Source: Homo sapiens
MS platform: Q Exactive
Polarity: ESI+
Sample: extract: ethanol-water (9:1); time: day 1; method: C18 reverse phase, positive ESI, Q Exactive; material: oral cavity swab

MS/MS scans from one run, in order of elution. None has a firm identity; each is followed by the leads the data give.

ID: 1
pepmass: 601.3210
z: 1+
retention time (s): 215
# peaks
227.128; 9999 "C12H19O4+" | 125.096; 6342 "C8H13O+" | 123.080; 6157 "C8H11O+" | 189.112; 4663 "C9H17O4+" |
97.101; 4419 "C7H13+" | 413.217; 3579 "C21H33O8+" | 95.086; 3335 "C7H11+" | 397.222; 2502 "C21H33O7+" |
81.070; 2422 "C6H9+" | 153.091; 2186 "C9H13O2+" | 83.086; 2048 "C6H11+" | 89.060; 1898 "C4H9O2+" |
213.112; 1813 "C11H17O4+" | 141.091; 1805 "C8H13O2+" | 107.085; 1555 "C8H11+" | 99.044; 1520 "C5H7O2+" |
79.055; 1468 "C6H7+" | 171.102; 1341 "C9H15O3+" | 93.070; 1340 "C7H9+" | 67.055; 1283 "C5H7+" |
245.137; 1266 "C12H21O5+" | 187.097; 1262 "C9H15O4+" | 55.055; 1127 "C4H7+" | 109.101; 1084 "C8H13+" |
151.075; 1080 "C9H11O2+" | 135.081; 1071 "C9H11O+" | 137.097; 1030 "C9H13O+" | 133.086; 1025 "C6H13O3+" |
111.081; 965 "C7H11O+" | 59.050; 931 "C3H7O+" | 71.050; 925 "C4H7O+" | 143.107; 867 "C8H15O2+" |
228.131; 867 | 105.070; 854 "C8H9+" | 69.070; 836 "C5H9+" | 169.086; 757 "C9H13O3+"
Call: Ion C30H49O12+, likely [M+H]+ of C30H48O12; structure open. A better scan would help confirm this. Estimated probability 0.86.

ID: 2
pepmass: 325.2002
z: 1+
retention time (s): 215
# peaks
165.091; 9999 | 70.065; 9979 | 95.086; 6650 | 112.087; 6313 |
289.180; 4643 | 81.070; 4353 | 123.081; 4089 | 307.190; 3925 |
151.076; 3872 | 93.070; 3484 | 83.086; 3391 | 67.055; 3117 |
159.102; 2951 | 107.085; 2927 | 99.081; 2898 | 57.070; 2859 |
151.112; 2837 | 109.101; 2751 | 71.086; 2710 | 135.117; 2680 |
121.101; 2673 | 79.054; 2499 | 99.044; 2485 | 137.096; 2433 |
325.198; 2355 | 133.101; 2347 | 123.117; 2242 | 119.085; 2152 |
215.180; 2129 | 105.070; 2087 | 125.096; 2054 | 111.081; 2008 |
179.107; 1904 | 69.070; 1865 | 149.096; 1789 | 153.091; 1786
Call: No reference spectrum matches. Formula: undetermined. Mass differences fit H2O to 307.190, 2 H2O to 289.180. By mass alone: 135.117 C10H15+, 133.101 C10H13+, 123.117 C9H15+, 121.101 C9H13+, 119.085 C9H11+, 109.101 C8H13+, 107.085 C8H11+, 105.070 C8H9+, 95.086 C7H11+, 93.070 C7H9+, 83.086 C6H11+, 81.070 C6H9+, 79.054 C6H7+, 71.086 C5H11+, 70.065 C4H8N+, 69.070 C5H9+, 67.055 C5H7+, 57.070 C4H9+. Commonly read as 70.065 (proline immonium), though other structures fit.

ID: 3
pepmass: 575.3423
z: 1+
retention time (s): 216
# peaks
125.096; 9999 "C8H13O+" | 189.112; 8329 "C9H17O4+" | 227.128; 7953 "C12H19O4+" | 97.101; 6806 "C7H13+" |
387.238; 3769 "C20H35O7+" | 369.227; 2790 "C20H33O6+" | 245.138; 2141 "C12H21O5+" | 83.086; 2107 "C6H11+" |
107.086; 2081 "C8H11+" | 171.102; 2048 "C9H15O3+" | 415.233; 1797 "C21H35O8+" | 55.055; 1701 "C4H7+" |
153.091; 1562 "C9H13O2+" | 143.107; 1266 "C8H15O2+" | 67.055; 1256 "C5H7+" | 79.054; 1074 "C6H7+" |
81.070; 1007 "C6H9+" | 228.131; 906 | 388.242; 852 | 539.322; 850 "C29H47O9+ loss of 2 H2O" |
126.099; 826 | 397.222; 809 "C21H33O7+" | 190.115; 749 | 135.081; 744 "C9H11O+" |
93.070; 701 "C7H9+" | 557.332; 663 "C29H49O10+ loss of H2O" | 69.034; 626 "C4H5O+" | 370.231; 597 |
95.086; 572 "C7H11+" | 69.070; 518 "C5H9+" | 111.081; 510 "C7H11O+" | 109.101; 494 "C8H13+" |
416.234; 410 | 98.105; 395 | 83.049; 358 | 199.133; 357
Call: Ion formula probably C29H51O11+.
